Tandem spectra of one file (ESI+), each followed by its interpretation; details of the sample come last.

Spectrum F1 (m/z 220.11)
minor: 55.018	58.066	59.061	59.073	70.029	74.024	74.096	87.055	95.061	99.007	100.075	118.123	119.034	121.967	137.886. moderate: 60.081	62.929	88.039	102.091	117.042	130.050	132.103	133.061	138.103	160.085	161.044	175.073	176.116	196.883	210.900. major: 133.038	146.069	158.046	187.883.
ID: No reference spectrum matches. Formula: undetermined. By mass alone: 102.091 C5H12NO+, 88.039 C3H6NO2+, 87.055 C3H7N2O+, 74.024 C2H4NO2+, 70.029 C3H4NO+, 60.081 C3H10N+, 59.061 C2H7N2+, 58.066 C3H8N+. Retention 10.4 min.

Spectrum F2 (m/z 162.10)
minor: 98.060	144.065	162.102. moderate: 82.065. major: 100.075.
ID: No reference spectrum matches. Formula: undetermined. By mass alone: 100.075 C5H10NO+, 82.065 C5H8N+. Retention 10.5 min.

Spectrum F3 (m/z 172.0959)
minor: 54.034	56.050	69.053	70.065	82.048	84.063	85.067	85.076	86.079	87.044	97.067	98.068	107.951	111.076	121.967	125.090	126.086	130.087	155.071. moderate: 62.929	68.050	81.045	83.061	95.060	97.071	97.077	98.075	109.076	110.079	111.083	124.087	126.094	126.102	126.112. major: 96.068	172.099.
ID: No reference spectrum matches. Formula: undetermined. By mass alone: 126.102 C6H12N3+, 124.087 C6H10N3+, 109.076 C6H9N2+, 97.077 C5H9N2+, 95.060 C5H7N2+, 70.065 C4H8N+, 68.050 C4H6N+, 56.050 C3H6N+. Retention 10.8 min.

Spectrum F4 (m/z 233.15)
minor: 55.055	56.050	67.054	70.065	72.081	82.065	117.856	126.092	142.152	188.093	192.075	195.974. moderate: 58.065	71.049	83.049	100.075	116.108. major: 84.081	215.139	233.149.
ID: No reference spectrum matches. Formula: undetermined. By mass alone: 126.092 C7H12NO+, 100.075 C5H10NO+, 84.081 C5H10N+, 83.049 C5H7O+, 82.065 C5H8N+, 72.081 C4H10N+, 71.049 C4H7O+, 70.065 C4H8N+, 67.054 C5H7+, 58.065 C3H8N+, 56.050 C3H6N+, 55.055 C4H7+. Retention 10.9 min.

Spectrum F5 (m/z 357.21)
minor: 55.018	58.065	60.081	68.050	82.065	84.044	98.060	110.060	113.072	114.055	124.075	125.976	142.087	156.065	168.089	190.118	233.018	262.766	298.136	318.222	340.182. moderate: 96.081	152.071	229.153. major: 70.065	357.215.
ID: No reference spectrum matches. Formula: undetermined. By mass alone: 152.071 C8H10NO2+, 142.087 C7H12NO2+, 98.060 C5H8NO+, 96.081 C6H10N+, 84.044 C4H6NO+, 82.065 C5H8N+, 70.065 C4H8N+, 55.018 C3H3O+. Retention 11.0 min.

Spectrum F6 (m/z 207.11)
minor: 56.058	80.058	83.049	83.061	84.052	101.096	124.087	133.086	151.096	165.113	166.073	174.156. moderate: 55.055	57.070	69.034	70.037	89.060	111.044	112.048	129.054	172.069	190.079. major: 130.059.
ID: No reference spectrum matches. Formula: undetermined. By mass alone: 111.044 C6H7O2+, 89.060 C4H9O2+, 69.034 C4H5O+, 57.070 C4H9+, 55.055 C4H7+. Retention 11.2 min.

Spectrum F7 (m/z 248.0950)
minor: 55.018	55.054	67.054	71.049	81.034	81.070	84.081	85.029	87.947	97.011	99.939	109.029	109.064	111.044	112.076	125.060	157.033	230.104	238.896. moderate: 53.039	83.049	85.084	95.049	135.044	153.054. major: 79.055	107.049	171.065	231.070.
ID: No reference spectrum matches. Formula: undetermined. By mass alone: 125.060 C7H9O2+, 111.044 C6H7O2+, 95.049 C6H7O+, 83.049 C5H7O+, 81.034 C5H5O+, 79.055 C6H7+, 55.054 C4H7+, 53.039 C4H5+. Retention 11.2 min.

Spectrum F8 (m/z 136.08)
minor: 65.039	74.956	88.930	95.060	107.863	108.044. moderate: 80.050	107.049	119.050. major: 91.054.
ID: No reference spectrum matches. Formula: undetermined. Retention 11.3 min.

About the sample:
Sample origin: Homo sapiens
MS platform: Q Exactive
Preparation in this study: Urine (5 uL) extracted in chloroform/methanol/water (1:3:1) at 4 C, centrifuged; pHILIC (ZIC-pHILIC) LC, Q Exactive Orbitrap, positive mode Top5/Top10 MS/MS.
Sample: smoking: NonSmoker; material: urine; extract: chloroform/methanol/water (1:3:1); method: pHILIC, Q Exactive, positive mode MS/MS; clinical group: resistant hypertension patients
Study: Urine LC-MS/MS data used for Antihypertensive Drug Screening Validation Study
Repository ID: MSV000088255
